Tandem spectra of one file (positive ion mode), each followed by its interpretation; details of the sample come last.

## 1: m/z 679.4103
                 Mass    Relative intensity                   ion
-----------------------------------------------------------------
               89.059                   100 C4H9O2+ from *CCOCCO
              133.086                    40 C6H13O3+ from *CCOCCOCCO
               87.044                    19             C4H7O2+
              107.070                    12 C4H11O3+ from *OCCOCCO
ID: Likely HO-PEG15-OH, OCCOCCOCCOCCOCCOCCOCCOCCOCCOCCOCCOCCOCCOCCOCCO (C30H62O16, [M+H]+). Likely class: Organooxygen compounds. RT 7.8 min.
Possible structures for C30H62O16 [M+H]+ (probability): HO-PEG15-OH, OCCOCCOCCOCCOCCOCCOCCOCCOCCOCCOCCOCCOCCOCCOCCO 86%; other 14%

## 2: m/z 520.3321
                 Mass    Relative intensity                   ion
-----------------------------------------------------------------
               87.044                   100             C4H7O2+
               89.060                    26             C4H9O2+
              113.060                    23             C6H9O2+
              133.086                    12            C6H13O3+
              131.070                    11            C6H11O3+
              193.050                     4            C10H9O4+
               73.028                     4
              295.118                     4
               95.049                     3
              117.091                     3
               73.065                     3
              107.070                     3
               69.034                     3
              189.055                     2
              149.024                     2
              255.088                     2
              157.086                     2
               59.049                     2
ID: [M+NH4]+ of C22H46O12; best candidate, uncertain: undecaethylene glycol, OCCOCCOCCOCCOCCOCCOCCOCCOCCOCCOCCO. Likely class: Organooxygen compounds. RT 7.7 min.
Possible structures for C22H46O12 [M+NH4]+ (probability): undecaethylene glycol, OCCOCCOCCOCCOCCOCCOCCOCCOCCOCCOCCO 70%; other 30%

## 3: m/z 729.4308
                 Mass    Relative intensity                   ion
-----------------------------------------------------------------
              258.185                   100           C17H24NO+
              276.195                    99          C17H26NO2+
              135.080                    93             C9H11O+
              124.112                    85             C8H14N+
              150.127                    51            C10H16N+
              162.128                    14            C11H16N+
              230.190                    11            C16H24N+
              163.135                    11           C11H17N+•
              107.085                     6              C8H11+
              176.143                     5            C12H18N+
              216.174                     4
              148.111                     3
ID: Ion formula probably C40H61N2O10+. RT 8.4 min.

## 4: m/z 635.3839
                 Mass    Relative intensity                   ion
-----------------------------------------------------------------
               89.059                   100             C4H9O2+
              133.086                    37            C6H13O3+
               87.044                    19             C4H7O2+
              107.070                     9            C4H11O3+
              474.464                     6
              228.205                     6
              315.673                     6
              301.165                     6           C15H25O6+
              198.255                     6
              165.830                     6
              608.948                     5
              592.582                     5
              246.235                     5
              103.939                     5
               64.882                     5
ID: [M+H]+ of C28H58O15; best candidate, uncertain: HO-PEG14-OH, OCCOCCOCCOCCOCCOCCOCCOCCOCCOCCOCCOCCOCCOCCO. RT 7.5 min.
Possible structures for C28H58O15 [M+H]+ (probability): HO-PEG14-OH, OCCOCCOCCOCCOCCOCCOCCOCCOCCOCCOCCOCCOCCOCCO 58%; other 42%

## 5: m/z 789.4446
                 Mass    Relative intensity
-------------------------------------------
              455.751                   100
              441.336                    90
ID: The ion is C34H70NaO18+. This ion alone may not settle the call. RT 8.3 min.

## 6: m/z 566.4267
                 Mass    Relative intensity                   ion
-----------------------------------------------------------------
              322.248                   100         C18H32N3O2+
              566.426                    74 C30H56N5O5+ (precursor)
              209.164                    73          C12H21N2O+
              435.332                    62         C24H43N4O3+
              114.091                    51            C6H12NO+
              548.415                    48 C30H54N5O4+ (H2O lost)
              228.159                    47          C12H22NO3+
              341.242                    32
              339.275                    31         C18H35N4O2+
              226.191                    28          C12H24N3O+
              453.343                    22         C24H45N4O4+
               96.080                    11             C6H10N+
              452.359                    10         C24H46N5O3+
              323.255                    10
              321.265                    10          C18H33N4O+
              227.175                     9         C12H23N2O2+
              340.256                     9         C13H34N5O5+
              549.421                     8
ID: Ion formula probably C30H56N5O5+. RT 7.7 min.
Possible structures for C30H55N5O5 [M+H]+ (probability): O=C1CCCCCNC(=O)CCCCCNC(=O)CCCCCNC(=O)CCCCCNC(=O)CCCCCN1 11%; N#CCCCCCNC(=O)CCCCCNC(=O)CCCCCNC(=O)CCCCCNC(=O)CCCCCO (in silico) 7%; other 82%

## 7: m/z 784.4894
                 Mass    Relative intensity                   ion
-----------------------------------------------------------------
               89.059                   100 C4H9O2+ from *CCOCCO
              133.086                    48 C6H13O3+ from *CCOCCOCCO
               87.044                    21             C4H7O2+
              107.070                     9 C4H11O3+ from *OCCOCCO
              177.111                     7 C8H17O4+ from *CCOCCOCCOCCO
              302.175                     6          C18H24NO3+
              131.069                     5            C6H11O3+
              135.080                     5             C9H11O+
ID: Likely HO-PEG17-OH, OCCOCCOCCOCCOCCOCCOCCOCCOCCOCCOCCOCCOCCOCCOCCOCCOCCO (C34H70O18, [M+NH4]+). Likely class: Organooxygen compounds. RT 7.9 min.
Possible structures for C34H70O18 [M+NH4]+ (probability): HO-PEG17-OH, OCCOCCOCCOCCOCCOCCOCCOCCOCCOCCOCCOCCOCCOCCOCCOCCOCCO 87%; other 13%

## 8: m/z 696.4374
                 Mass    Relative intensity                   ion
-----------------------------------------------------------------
               89.060                   100 C4H9O2+ from *CCOCCO
              133.086                    52 C6H13O3+ from *CCOCCOCCO
               87.044                    19             C4H7O2+
              107.070                    10 C4H11O3+ from *OCCOCCO
              177.112                     5 C8H17O4+ from *CCOCCOCCOCCO
              131.070                     4
              117.091                     2
               73.065                     2
              326.950                     2
              566.400                     1
              113.060                     1
              380.164                     1
              448.405                     1
              326.865                     1
              276.104                     1
              663.573                     1
ID: Likely HO-PEG15-OH, OCCOCCOCCOCCOCCOCCOCCOCCOCCOCCOCCOCCOCCOCCOCCO (C30H62O16, [M+NH4]+). Likely class: Organooxygen compounds. RT 7.8 min.
Possible structures for C30H62O16 [M+NH4]+ (probability): HO-PEG15-OH, OCCOCCOCCOCCOCCOCCOCCOCCOCCOCCOCCOCCOCCOCCOCCO 89%; other 11%

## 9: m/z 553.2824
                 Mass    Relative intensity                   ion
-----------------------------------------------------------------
              495.276                   100 C21H44NaO11+ (C2H2O2 lost)
              509.272                    53
ID: [M+Na]+ of C23H46O13; best candidate, uncertain: COC(=O)COCCOCCOCCOCCOCCOCCOCCOCCOCCOCCO. This ion alone may not settle the call. RT 7.7 min.

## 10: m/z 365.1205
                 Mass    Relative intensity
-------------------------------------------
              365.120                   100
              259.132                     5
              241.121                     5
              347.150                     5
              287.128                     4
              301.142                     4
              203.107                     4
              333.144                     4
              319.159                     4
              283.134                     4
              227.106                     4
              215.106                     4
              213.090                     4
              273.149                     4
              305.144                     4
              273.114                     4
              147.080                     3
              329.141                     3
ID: Ion formula probably C16H22NaO8+. This scan alone may not settle the call. RT 7.9 min.

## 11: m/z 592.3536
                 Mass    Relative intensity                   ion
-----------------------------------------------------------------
              117.054                   100             C5H9O3+
               89.059                    31 C4H9O2+ from *CCOCCO
              133.086                    16 C6H13O3+ from *CCOCCOCCO
               59.049                    11              C3H7O+
               87.044                     6             C4H7O2+
              161.081                     6            C7H13O4+
              118.058                     4
              107.070                     3
              103.039                     3
              140.107                     2
              103.075                     2
              166.123                     1
              177.113                     1
               90.063                     1
              131.071                     1
ID: Likely COC(=O)COCCOCCOCCOCCOCCOCCOCCOCCOCCOCCOCCO (C25H50O14, [M+NH4]+). Likely class: Carboxylic acids and derivatives. RT 8.1 min.
Possible structures for C25H50O14 [M+NH4]+ (probability): COC(=O)COCCOCCOCCOCCOCCOCCOCCOCCOCCOCCOCCO 73%; other 27%

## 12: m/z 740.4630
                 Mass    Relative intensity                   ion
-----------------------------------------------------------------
               89.059                   100 C4H9O2+ from *CCOCCO
              133.086                    43 C6H13O3+ from *CCOCCOCCO
               87.044                    19             C4H7O2+
              107.070                     8 C4H11O3+ from *OCCOCCO
              135.080                     4             C9H11O+
              177.112                     4
              302.179                     4
ID: Likely HO-PEG16-OH, OCCOCCOCCOCCOCCOCCOCCOCCOCCOCCOCCOCCOCCOCCOCCOCCO (C32H66O17, [M+NH4]+). RT 7.9 min.
Possible structures for C32H66O17 [M+NH4]+ (probability): HO-PEG16-OH, OCCOCCOCCOCCOCCOCCOCCOCCOCCOCCOCCOCCOCCOCCOCCOCCO 84%; other 16%

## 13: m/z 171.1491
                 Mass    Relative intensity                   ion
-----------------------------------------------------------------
              171.149                   100 C9H19N2O+ (precursor)
               89.071                    43 C3H9N2O+ (C6H10 lost)
               72.044                    19 C3H6NO+ (C6H13N lost)
              113.023                     6
               83.085                     6 C6H11+ (C3H8N2O lost)
              156.094                     4
              143.086                     4
              128.062                     2
               85.028                     1
               55.054                     1
              129.070                     1
              115.054                     1
ID: C9H19N2O+; most likely C9H18N2O as [M+H]+. No structure assigned. RT 8.0 min.
Possible structures for C9H18N2O [M+H]+ (probability): 3-Cyclohexyl-1,1-dimethylurea, CN(C)C(=O)NC1CCCCC1 27%; other 73%

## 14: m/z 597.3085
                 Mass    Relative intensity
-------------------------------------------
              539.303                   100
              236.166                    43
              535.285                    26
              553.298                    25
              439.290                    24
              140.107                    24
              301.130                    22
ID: The ion is C25H50NaO14+. This ion alone may not settle the call. RT 8.1 min.

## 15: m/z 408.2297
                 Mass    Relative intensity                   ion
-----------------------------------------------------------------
              390.219                   100 C23H33ClNO2+ (H2O lost)
              408.231                    48 C23H35ClNO3+ (precursor)
              354.243                    10 C23H32NO2+ (H3ClO lost)
              390.158                     4
              119.085                     3
               91.054                     2
              372.254                     2
              330.136                     2
              159.117                     2
              131.086                     2
              376.141                     2
              154.086                     2
              185.133                     2
              344.154                     2
              183.116                     2
              127.031                     2
              145.102                     1
              362.162                     1
ID: Ion formula probably C23H35ClNO3+. RT 7.9 min.
Possible structures for C23H34ClNO3 [M+H]+ (probability): CCCCCC(O)c1ccc(N2CCC(Cl)C2CC=CCCCC(=O)O)cc1 36%; Pinnarine, CC1=CCC2CCCC3(CCCC3C(C)C=CC(O)C=C(Cl)CCOC1=O)N2 11%; other 53%

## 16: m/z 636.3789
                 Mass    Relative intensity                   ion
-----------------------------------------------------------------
              117.055                   100             C5H9O3+
               89.060                    33 C4H9O2+ from *CCOCCO
              133.086                    15 C6H13O3+ from *CCOCCOCCO
               59.049                    11              C3H7O+
               87.044                     7             C4H7O2+
              161.081                     5            C7H13O4+
              107.070                     3
              103.039                     3
              103.075                     2
              118.058                     2
              177.112                     2
              131.070                     2
               73.065                     1
ID: Likely COC(=O)COCCOCCOCCOCCOCCOCCOCCOCCOCCOCCOCCOCCO (C27H54O15, [M+NH4]+). RT 8.4 min.
Possible structures for C27H54O15 [M+NH4]+ (probability): COC(=O)COCCOCCOCCOCCOCCOCCOCCOCCOCCOCCOCCOCCO 74%; O=C(O)CCOCCOCCOCCOCCOCCOCCOCCOCCOCCOCCOCCOCCO 6%; other 20%

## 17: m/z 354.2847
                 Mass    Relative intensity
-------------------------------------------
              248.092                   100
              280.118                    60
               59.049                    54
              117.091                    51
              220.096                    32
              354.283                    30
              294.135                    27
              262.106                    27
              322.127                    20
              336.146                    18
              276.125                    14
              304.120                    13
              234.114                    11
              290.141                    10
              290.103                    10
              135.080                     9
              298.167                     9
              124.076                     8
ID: C17H40NO6+; most likely C17H36O6 as [M+NH4]+. No structure assigned. Some main peaks are unassigned, so the spectrum may be mixed. RT 8.4 min.

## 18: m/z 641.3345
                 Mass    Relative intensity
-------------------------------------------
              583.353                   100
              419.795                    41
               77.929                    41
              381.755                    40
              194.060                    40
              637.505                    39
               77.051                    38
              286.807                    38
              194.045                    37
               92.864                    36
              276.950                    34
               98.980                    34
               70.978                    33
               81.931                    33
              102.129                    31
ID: The ion is C27H54NaO15+. This ion alone may not settle the call. RT 8.4 min.

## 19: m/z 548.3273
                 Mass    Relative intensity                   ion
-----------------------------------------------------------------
              117.055                   100             C5H9O3+
               89.060                    29 C4H9O2+ from *CCOCCO
              133.086                    16 C6H13O3+ from *CCOCCOCCO
               59.049                     9              C3H7O+
               87.044                     6             C4H7O2+
              161.081                     5            C7H13O4+
              118.058                     4
              107.070                     3
              177.112                     2
              103.039                     2
              131.070                     2
              103.076                     1
ID: Likely COC(=O)COCCOCCOCCOCCOCCOCCOCCOCCOCCOCCO (C23H46O13, [M+NH4]+). Likely class: Carboxylic acids and derivatives. RT 7.7 min.
Possible structures for C23H46O13 [M+NH4]+ (probability): COC(=O)COCCOCCOCCOCCOCCOCCOCCOCCOCCOCCO 73%; O=C(O)CCOCCOCCOCCOCCOCCOCCOCCOCCOCCOCCO 4%; other 23%

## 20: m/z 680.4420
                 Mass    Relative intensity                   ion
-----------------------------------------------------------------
               89.059                   100             C4H9O2+
              133.086                    52            C6H13O3+
               87.044                    15             C4H7O2+
              107.070                     9            C4H11O3+
              103.039                     7             C4H7O3+
              177.112                     6            C8H17O4+
              134.089                     4
              131.070                     4
               90.063                     3
               73.065                     2
              175.097                     1
              608.978                     1
              442.176                     1
              333.990                     1
              629.503                     1
              124.021                     1
              117.930                     1
              255.007                     1
ID: C30H66NO15+; most likely C30H62O15 as [M+NH4]+. No structure assigned. Likely class: Organooxygen compounds. RT 7.5 min.
Possible structures for C30H62O15 [M+NH4]+ (probability): CCOCCOCCOCCOCCOCCOCCOCCOCCOCCOCCOCCOCCOCCOCCO 43%; OCCOCCOCCOCCOCCOCCOCCCCOCCOCCOCCOCCOCCOCCOCCO 17%; other 40%

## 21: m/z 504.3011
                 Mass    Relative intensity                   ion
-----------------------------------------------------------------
              117.054                   100             C5H9O3+
               89.059                    28 C4H9O2+ from *CCOCCO
              133.086                    17 C6H13O3+ from *CCOCCOCCO
               59.049                     9              C3H7O+
               87.044                     5             C4H7O2+
              161.081                     5            C7H13O4+
              118.058                     4
              107.070                     3
              177.112                     1
              131.070                     1
              103.039                     1
              103.075                     1
ID: Likely COC(=O)COCCOCCOCCOCCOCCOCCOCCOCCOCCO (C21H42O12, [M+NH4]+). Likely class: Carboxylic acids and derivatives. RT 7.3 min.
Possible structures for C21H42O12 [M+NH4]+ (probability): COC(=O)COCCOCCOCCOCCOCCOCCOCCOCCOCCO 79%; other 21%

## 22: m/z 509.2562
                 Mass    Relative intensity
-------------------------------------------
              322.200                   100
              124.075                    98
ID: The ion is C21H42NaO12+. This ion alone may not settle the call. RT 7.4 min.

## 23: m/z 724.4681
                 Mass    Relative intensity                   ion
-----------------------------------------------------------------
               89.059                   100             C4H9O2+
              133.086                    55            C6H13O3+
               87.044                    17             C4H7O2+
              103.039                     9             C4H7O3+
              107.070                     8            C4H11O3+
              177.113                     6            C8H17O4+
              655.686                     3
              533.360                     2
              510.655                     2
              719.632                     2
              149.901                     2
              206.807                     2
              279.067                     2
              462.663                     2
              324.392                     2
              517.127                     2
              510.753                     2
              317.926                     2
ID: Ion formula probably C32H70NO16+. RT 7.8 min.
Possible structures for C32H66O16 [M+NH4]+ (probability): OCCOCCOCCOCCOCCOCCOCCOCCCCOCCOCCOCCOCCOCCOCCOCCO (in silico) 11%; CCOCCOCCOCCOCCOCCOCCOCCOCCOCCOCCOCCOCCOCCOCCOCCO 4%; other 85%

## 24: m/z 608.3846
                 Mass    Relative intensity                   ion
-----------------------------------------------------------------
               87.044                   100             C4H7O2+
               89.059                    45 C4H9O2+ from *CCOCCO
              113.059                    33             C6H9O2+
              133.086                    18 C6H13O3+ from *CCOCCOCCO
              131.070                    10            C6H11O3+
               73.028                     7             C3H5O2+
               95.049                     5              C6H7O+
              107.070                     4
               73.065                     4
              145.085                     3
ID: Likely HO-PEG13-OH, OCCOCCOCCOCCOCCOCCOCCOCCOCCOCCOCCOCCOCCO (C26H54O14, [M+NH4]+). Likely class: Organooxygen compounds. RT 8.4 min.
Possible structures for C26H54O14 [M+NH4]+ (probability): HO-PEG13-OH, OCCOCCOCCOCCOCCOCCOCCOCCOCCOCCOCCOCCOCCO 78%; other 22%

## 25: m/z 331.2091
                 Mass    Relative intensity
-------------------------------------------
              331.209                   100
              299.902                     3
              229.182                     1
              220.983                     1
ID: The ion is C15H32NaO6+. This ion alone may not settle the call. RT 8.1 min.

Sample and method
Source given for the study: environmental samples
Acquired on: Q Exactive
Preparation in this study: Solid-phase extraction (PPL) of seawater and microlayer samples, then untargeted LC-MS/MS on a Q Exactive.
Sample: setting: seaspray mesocosm; material: total organic matter; extract: solid-phase extraction (PPL)
Project: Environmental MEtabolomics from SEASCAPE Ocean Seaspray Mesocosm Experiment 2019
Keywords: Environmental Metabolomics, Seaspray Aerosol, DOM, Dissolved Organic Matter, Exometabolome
